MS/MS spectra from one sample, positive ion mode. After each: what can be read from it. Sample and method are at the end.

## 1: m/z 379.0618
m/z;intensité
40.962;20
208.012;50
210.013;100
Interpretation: Candidate ion formulas, none certain: C12H15N2O12+ 0.09. Eluted at 264 s.

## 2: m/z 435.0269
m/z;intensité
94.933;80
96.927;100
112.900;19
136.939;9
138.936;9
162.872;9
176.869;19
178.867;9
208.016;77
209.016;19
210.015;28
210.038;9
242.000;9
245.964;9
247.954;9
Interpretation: Reads as inorganic or metal-containing ion. Eluted at 263 s.

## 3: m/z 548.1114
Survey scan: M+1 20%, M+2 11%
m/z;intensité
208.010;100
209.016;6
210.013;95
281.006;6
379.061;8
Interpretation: Candidate ion formulas, none certain: C16H27N3O16P+ 0.14. Eluted at 264 s.

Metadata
Source: Homo sapiens
MS platform: ABI Sciex 6600 TripleTOF
Sample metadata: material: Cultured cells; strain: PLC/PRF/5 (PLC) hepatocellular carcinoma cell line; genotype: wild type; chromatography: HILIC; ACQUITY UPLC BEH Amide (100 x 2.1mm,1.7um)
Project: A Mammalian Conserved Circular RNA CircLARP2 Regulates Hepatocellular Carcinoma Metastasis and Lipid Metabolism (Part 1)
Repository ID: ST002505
